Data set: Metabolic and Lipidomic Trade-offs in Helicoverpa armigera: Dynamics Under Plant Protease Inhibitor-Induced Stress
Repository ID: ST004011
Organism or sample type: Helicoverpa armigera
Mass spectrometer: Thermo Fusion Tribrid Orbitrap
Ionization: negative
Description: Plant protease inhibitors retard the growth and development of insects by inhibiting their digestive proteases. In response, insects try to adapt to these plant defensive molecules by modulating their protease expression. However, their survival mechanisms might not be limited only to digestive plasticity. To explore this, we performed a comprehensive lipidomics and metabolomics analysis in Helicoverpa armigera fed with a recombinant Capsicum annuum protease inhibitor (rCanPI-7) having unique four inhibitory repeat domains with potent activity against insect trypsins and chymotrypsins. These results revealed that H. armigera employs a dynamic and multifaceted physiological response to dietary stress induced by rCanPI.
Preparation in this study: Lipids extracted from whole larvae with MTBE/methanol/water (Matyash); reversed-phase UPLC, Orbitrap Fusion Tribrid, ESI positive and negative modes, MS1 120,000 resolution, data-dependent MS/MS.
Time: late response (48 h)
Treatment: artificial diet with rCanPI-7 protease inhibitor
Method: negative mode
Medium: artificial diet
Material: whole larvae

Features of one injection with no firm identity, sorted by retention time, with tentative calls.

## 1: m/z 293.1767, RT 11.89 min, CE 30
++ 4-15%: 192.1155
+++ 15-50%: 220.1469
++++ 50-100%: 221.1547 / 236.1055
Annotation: Formula candidates: C17H25O4- (96% of fragment height). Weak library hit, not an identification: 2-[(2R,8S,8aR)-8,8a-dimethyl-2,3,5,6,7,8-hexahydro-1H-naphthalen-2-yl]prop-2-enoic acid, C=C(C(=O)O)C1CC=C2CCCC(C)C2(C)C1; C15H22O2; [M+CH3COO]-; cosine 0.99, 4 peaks.

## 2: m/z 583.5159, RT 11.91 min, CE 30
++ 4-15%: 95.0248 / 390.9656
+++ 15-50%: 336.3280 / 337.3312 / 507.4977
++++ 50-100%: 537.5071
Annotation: Composition C35H68NO5-; not identified further. What was isolated is the M+1 isotope of that ion.

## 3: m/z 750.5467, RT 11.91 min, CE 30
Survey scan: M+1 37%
++ 4-15%: 158.9204 / 216.1613 [C11H22NO3-] / 464.3177 [C23H47NO6P-] / 536.5946
+++ 15-50%: 257.2275 [C19H29-] / 301.2175 [C20H29O2-] / 303.2331 [C20H31O2-] / 690.5619
++++ 50-100%: 277.2174 [C18H29O2-] / 279.2332 [C18H31O2-]
Annotation: Likely the lipid PE O-38:5 (C43H78NO7P, [M-H]-). Confidence 0.86.

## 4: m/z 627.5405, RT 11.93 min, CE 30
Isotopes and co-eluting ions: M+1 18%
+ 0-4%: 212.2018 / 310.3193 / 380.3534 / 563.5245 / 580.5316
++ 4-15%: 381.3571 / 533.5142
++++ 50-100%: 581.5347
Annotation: Composition C37H72NO6-; not identified further. What was isolated is the M+1 isotope of that ion.

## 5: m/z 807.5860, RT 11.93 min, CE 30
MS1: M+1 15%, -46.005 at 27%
++ 4-15%: 757.5856
+++ 15-50%: 168.0432 [C4H11NO4P-] / 255.2335 [C16H31O2-] / 256.2366 / 257.2398 / 284.2578 / 747.5969
++++ 50-100%: 281.2487 [C18H33O2-] / 282.2521 / 283.2548
Annotation: Best ion formula, uncertain: C42H84N2O10P-. This ion alone may not settle the call. Confidence 0.75.

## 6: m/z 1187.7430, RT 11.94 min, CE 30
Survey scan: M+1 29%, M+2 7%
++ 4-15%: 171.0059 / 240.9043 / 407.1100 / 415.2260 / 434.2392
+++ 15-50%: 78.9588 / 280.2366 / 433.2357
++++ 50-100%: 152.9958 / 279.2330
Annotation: Best ion formula, uncertain: C63H111O16P2-. What was isolated is the M+2 isotope of that ion. Confidence 0.72.

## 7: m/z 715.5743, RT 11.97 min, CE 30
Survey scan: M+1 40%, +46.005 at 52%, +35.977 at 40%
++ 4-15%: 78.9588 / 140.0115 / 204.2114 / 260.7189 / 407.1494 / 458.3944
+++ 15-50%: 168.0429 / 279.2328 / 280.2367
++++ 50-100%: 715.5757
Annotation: Best ion formula, uncertain: C40H80N2O6P-. A better scan would help confirm this.

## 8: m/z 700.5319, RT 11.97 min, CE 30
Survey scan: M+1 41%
+ 0-4%: 279.2334 / 462.2975 / 700.5356 [precursor]
++ 4-15%: 255.2330 [C16H31O2-] / 446.3052 [C23H45NO5P-] / 464.3127 [C23H47NO6P-]
+++ 15-50%: 281.2490 [C18H33O2-]
++++ 50-100%: 253.2174 [C16H29O2-]
Annotation: Likely formula C39H76NO7P ([M-H]-, ion C39H75NO7P-). Class: Glycerophospholipids. Confidence 0.97.

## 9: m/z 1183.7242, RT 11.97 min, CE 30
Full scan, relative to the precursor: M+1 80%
++ 4-15%: 148.8185 / 148.8490 / 171.0063 [C3H8O6P-] / 415.2255
+++ 15-50%: 148.8284 / 148.8384 / 277.2174 [C18H29O2-] / 433.2361
++++ 50-100%: 152.9958 [C3H6O5P-] / 279.2325 [C18H31O2-]
Annotation: Best ion formula, uncertain: C63H109O16P2-. Class: Glycerophospholipids. Confidence 0.61.
Candidates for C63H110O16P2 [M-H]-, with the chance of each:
- CCC=CCC=CCC=CCCCCCCCC(=O)OCC(O)COP(=O)(O)OCC(O)COP(=O)(O)OCC(COC(=O)CCCCCCCC=CCC=CCCCCC)OC(=O)CCCCCCCC=CCC=CCCCCC (0.14)
- CCCCCC=CCC=CCC=CCCCCC(=O)OC(COC(=O)CCCCCCCC=CCC=CCCCCC)COP(=O)(O)OCC(O)COP(=O)(O)OCC(O)COC(=O)CCCCCCCC=CCC=CCCCCC (0.08)
- CCC=CCC=CCC=CCCCCCCCC(=O)OC(COC(=O)CCCCCCCC=CCC=CCCCCC)COP(=O)(O)OCC(O)COP(=O)(O)OCC(O)COC(=O)CCCCCCCC=CCC=CCCCCC (0.05)
- CCC=CCC=CCC=CCC=CCC=CCCCC(=O)OCC(O)COP(=O)(O)OCC(O)COP(=O)(O)OCC(COC(=O)CCCCCCCC=CCC=CCCCCC)OC(=O)CCCCCCCCCCCCCCC (0.05)
- CCCCCC=CCC=CCC=CCCCCC(=O)OCC(COP(=O)(O)OCC(O)COP(=O)(O)OCC(O)COC(=O)CCCCCCCC=CCC=CCCCCC)OC(=O)CCCCCCCC=CCC=CCCCCC (0.03)
- not listed (0.65)

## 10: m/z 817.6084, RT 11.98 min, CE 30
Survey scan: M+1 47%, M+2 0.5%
+ 0-4%: 122.9851 / 279.2331
++ 4-15%: 78.9589 [O3P-]
++++ 50-100%: 168.0430 [C4H11NO4P-] / 757.5869 [C42H82N2O7P-]
Annotation: Likely the lipid SM 38:2;O3 (C43H85N2O7P, [M+HCOO]-). Confidence 0.80.

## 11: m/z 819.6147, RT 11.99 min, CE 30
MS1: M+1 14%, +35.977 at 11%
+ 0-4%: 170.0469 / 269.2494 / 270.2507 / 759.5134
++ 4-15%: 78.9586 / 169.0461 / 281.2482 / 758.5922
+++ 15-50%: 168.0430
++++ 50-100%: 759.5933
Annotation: A weak lead: SM 38:2;O3, C43H85N2O7P, [M+HCOO]-. What was isolated is the M+2 isotope of that ion. Confidence 0.58.

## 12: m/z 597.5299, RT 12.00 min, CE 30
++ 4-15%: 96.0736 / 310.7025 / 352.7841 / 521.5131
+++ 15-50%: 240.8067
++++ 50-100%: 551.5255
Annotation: Composition C36H70NO5-; not identified further. Class: Sphingolipids. What was isolated is the M+1 isotope of that ion. Confidence 0.96.

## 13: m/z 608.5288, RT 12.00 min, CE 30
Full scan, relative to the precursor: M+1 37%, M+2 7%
++ 4-15%: 179.1440 [C12H19O-] / 210.1863 [C13H24NO-] / 223.1704 [C14H23O2-] / 310.3118 [C20H40NO-] / 380.3535 [C24H46NO2-]
+++ 15-50%: 205.1599 [C14H21O-] / 364.3587 [C24H46NO-] / 562.5209 [C36H68NO3-]
++++ 50-100%: 338.3430 [C22H44NO-] / 532.5103 [C35H66NO2-]
Annotation: Best ion formula, uncertain: C37H70NO5-. Confidence 0.81.

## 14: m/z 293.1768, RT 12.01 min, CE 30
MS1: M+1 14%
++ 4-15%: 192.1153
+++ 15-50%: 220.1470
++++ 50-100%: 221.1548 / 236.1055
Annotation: Formula candidates: C17H25O4- (97% of fragment height). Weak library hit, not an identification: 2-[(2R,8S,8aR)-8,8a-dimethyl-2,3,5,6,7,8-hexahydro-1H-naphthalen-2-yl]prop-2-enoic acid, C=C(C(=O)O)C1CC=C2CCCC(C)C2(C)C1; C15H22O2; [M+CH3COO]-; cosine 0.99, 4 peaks.

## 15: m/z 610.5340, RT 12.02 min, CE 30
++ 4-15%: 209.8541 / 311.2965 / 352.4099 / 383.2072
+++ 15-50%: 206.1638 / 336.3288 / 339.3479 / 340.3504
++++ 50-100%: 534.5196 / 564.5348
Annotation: Likely inorganic or metal-containing ion. A better scan would help confirm this. Confidence 0.78.

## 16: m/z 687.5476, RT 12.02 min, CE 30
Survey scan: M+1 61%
+ 0-4%: 159.0846 / 242.8557 / 267.1249 / 416.9541 / 474.7040 / 585.3476 / 594.8188
++ 4-15%: 78.9586 [O3P-]
+++ 15-50%: 140.0117 [C2H7NO4P-]
++++ 50-100%: 687.5452 [precursor]
Annotation: Likely formula C38H77N2O6P ([M-H]-, ion C38H76N2O6P-). Class: Organic phosphoric acids and derivatives. A better scan would help confirm this. Confidence 0.93.

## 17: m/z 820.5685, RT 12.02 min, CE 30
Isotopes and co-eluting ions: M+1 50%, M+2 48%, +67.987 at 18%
+ 0-4%: 168.0428 / 508.3410 / 752.5594
++ 4-15%: 490.3308 / 760.5972 / 770.5692
+++ 15-50%: 281.2489 [C18H33O2-] / 283.2646 [C18H35O2-]
++++ 50-100%: 279.2331 [C18H31O2-]
Annotation: A weak lead: PC 36:2, C44H84NO8P, [M+Cl]-. Confidence 0.55.

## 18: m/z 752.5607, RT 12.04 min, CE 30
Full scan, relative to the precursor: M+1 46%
+ 0-4%: 281.2488 / 472.3196 / 752.5608 [precursor]
++ 4-15%: 490.3305 [C25H49NO6P-]
++++ 50-100%: 279.2330 [C18H31O2-]
Annotation: A weak lead: PE O-38:4, C43H80NO7P, [M-H]-. Confidence 0.55.

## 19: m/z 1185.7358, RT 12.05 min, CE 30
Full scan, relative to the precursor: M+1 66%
+ 0-4%: 283.2625 / 824.2770 / 1164.8116
++ 4-15%: 78.9586 [O3P-] / 171.0062 [C3H8O6P-] / 695.4652
+++ 15-50%: 415.2258 / 433.2362
++++ 50-100%: 152.9957 [C3H6O5P-] / 279.2330 [C18H31O2-]
Annotation: Likely formula C63H112O16P2 ([M-H]-, ion C63H111O16P2-). Class: Glycerophospholipids. Confidence 0.74.
Candidates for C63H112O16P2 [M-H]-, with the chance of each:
- CCCCCC=CCC=CCCCCCCCC(=O)OCC(O)COP(=O)(O)OCC(O)COP(=O)(O)OCC(COC(=O)CCCCCCCC=CCC=CCCCCC)OC(=O)CCCCCCCC=CCC=CCCCCC (0.43)
- 1,2,2'-trilinoleoyl-,1'-monolysocardiolipin, CCCCCC=CCC=CCCCCCCCC(=O)OCC(COP(=O)(O)OCC(O)COP(=O)(O)OCC(CO)OC(=O)CCCCCCCC=CCC=CCCCCC)OC(=O)CCCCCCCC=CCC=CCCCCC (0.15)
- not listed (0.42)

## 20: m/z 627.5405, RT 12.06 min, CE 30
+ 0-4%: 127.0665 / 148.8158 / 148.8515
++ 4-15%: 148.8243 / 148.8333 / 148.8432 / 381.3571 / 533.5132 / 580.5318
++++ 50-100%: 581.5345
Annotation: Composition C37H72NO6-; not identified further. What was isolated is the M+1 isotope of that ion.

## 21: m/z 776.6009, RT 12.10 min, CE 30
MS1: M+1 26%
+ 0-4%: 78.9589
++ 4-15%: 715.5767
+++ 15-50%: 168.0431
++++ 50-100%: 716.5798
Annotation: Likely the lipid SM 36:1;O2 (C41H83N2O6P, [M+HCOO]-). What was isolated is the M+1 isotope of that ion. Confidence 0.88.

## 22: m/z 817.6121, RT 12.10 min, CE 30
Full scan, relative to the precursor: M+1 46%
+ 0-4%: 122.9853 / 279.2332 / 280.2367
++ 4-15%: 78.9590 [O3P-]
+++ 15-50%: 168.0431 [C4H11NO4P-]
++++ 50-100%: 757.5872 [C42H82N2O7P-]
Annotation: Likely the lipid SM 38:2;O3 (C43H85N2O7P, [M+HCOO]-). Confidence 0.80.

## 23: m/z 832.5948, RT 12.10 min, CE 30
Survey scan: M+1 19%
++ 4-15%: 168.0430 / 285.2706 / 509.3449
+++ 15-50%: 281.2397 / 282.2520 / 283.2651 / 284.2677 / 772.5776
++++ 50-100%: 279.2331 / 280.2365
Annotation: Best ion formula, uncertain: C45H85NO10P-. What was isolated is the M+2 isotope of that ion.

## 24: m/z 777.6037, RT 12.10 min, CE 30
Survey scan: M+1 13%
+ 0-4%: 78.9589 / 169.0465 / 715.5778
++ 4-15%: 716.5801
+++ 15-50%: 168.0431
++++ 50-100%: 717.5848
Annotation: A weak lead: SM 36:1;O2, C41H83N2O6P, [M+HCOO]-. What was isolated is the M+2 isotope of that ion. Confidence 0.67.

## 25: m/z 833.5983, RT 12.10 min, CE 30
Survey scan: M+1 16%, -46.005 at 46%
++ 4-15%: 282.2409 / 282.2533 / 286.2735
+++ 15-50%: 281.2382 / 283.2660 [C18H35O2-] / 284.2682 / 285.2704 / 773.5809 [C42H82N2O8P-]
++++ 50-100%: 279.2330 [C18H31O2-] / 280.2364
Annotation: Best ion formula, uncertain: C44H86N2O10P-. This ion alone may not settle the call. Confidence 0.52.

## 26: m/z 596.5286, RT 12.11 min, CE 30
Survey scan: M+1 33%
++ 4-15%: 83.0210
+++ 15-50%: 132.9098 / 222.9989 / 265.1713 / 350.3410 [C23H44NO-]
++++ 50-100%: 550.5211 [C35H68NO3-]
Annotation: Best ion formula, uncertain: C36H70NO5-. Class: Sphingolipids. Confidence 0.84.

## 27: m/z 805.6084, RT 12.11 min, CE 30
+ 0-4%: 253.2171 / 480.3100 / 481.3133
++ 4-15%: 168.0430 [C4H11NO4P-]
+++ 15-50%: 256.2365 / 745.5746 [C42H82O8P-]
++++ 50-100%: 255.2331 [C16H31O2-] / 281.2487 [C18H33O2-] / 282.2521
Annotation: Best ion formula, uncertain: C43H86N2O9P-. This ion alone may not settle the call. Confidence 0.78. The spectrum may be mixed.

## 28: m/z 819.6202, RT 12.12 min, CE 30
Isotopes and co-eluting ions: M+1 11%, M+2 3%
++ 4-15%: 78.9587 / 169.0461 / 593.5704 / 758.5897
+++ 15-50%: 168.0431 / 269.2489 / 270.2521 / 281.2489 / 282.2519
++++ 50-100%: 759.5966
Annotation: Best ion formula, uncertain: C44H88N2O9P-.

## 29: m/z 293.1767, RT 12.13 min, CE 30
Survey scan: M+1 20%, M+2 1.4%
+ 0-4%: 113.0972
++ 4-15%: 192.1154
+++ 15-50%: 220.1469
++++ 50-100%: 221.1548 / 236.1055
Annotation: Formula candidates: C17H25O4- (100% of fragment height). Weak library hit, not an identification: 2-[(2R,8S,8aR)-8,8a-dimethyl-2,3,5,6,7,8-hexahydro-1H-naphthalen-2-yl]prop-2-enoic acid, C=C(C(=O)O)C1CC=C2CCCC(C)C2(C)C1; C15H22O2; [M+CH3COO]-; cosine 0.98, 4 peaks.

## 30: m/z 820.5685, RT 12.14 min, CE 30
+ 0-4%: 508.3416
++ 4-15%: 168.0431 / 281.2485 [C18H33O2-] / 492.3478 / 752.5614 / 760.6041 / 770.5718
+++ 15-50%: 283.2646 [C18H35O2-]
++++ 50-100%: 277.2174 [C18H29O2-] / 279.2331 [C18H31O2-]
Annotation: A weak lead: PC 36:2, C44H84NO8P, [M+Cl]-. Confidence 0.53. The spectrum may be mixed.

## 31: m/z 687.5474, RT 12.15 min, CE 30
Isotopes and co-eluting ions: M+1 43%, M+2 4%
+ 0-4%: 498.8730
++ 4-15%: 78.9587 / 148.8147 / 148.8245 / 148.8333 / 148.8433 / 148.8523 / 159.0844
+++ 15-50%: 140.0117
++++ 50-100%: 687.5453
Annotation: Likely formula C38H77N2O6P ([M-H]-, ion C38H76N2O6P-).

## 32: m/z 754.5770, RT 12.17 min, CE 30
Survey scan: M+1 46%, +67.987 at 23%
+ 0-4%: 281.2516 / 474.3362 / 493.3487 / 494.3582
++ 4-15%: 280.2364 / 492.3462 [C25H51NO6P-] / 754.5745 [precursor]
+++ 15-50%: 277.2174 [C18H29O2-] / 278.2209
++++ 50-100%: 279.2334 [C18H31O2-]
Annotation: A weak lead: PE O-38:3, C43H82NO7P, [M-H]-. Confidence 0.56.

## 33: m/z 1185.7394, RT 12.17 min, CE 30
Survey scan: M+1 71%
+ 0-4%: 271.2614 / 412.2264 / 841.7432
++ 4-15%: 78.9589 [O3P-] / 171.0062 [C3H8O6P-] / 695.4677
+++ 15-50%: 415.2257 / 433.2363
++++ 50-100%: 152.9958 [C3H6O5P-] / 279.2331 [C18H31O2-]
Annotation: Likely formula C63H112O16P2 ([M-H]-, ion C63H111O16P2-). Confidence 0.74.
Candidates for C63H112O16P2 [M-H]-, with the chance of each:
- CCCCCC=CCC=CCCCCCCCC(=O)OCC(O)COP(=O)(O)OCC(O)COP(=O)(O)OCC(COC(=O)CCCCCCCC=CCC=CCCCCC)OC(=O)CCCCCCCC=CCC=CCCCCC (0.43)
- 1,2,2'-trilinoleoyl-,1'-monolysocardiolipin, CCCCCC=CCC=CCCCCCCCC(=O)OCC(COP(=O)(O)OCC(O)COP(=O)(O)OCC(CO)OC(=O)CCCCCCCC=CCC=CCCCCC)OC(=O)CCCCCCCC=CCC=CCCCCC (0.15)
- not listed (0.42)

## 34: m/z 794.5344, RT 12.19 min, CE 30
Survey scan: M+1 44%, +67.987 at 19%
+ 0-4%: 277.2168 / 446.3042
++ 4-15%: 281.2486 [C18H33O2-] / 464.3148 / 726.5444
++++ 50-100%: 279.2330 [C18H31O2-]
Annotation: Best ion formula, uncertain: C42H78NNaO9P-. This ion alone may not settle the call. Confidence 0.51.
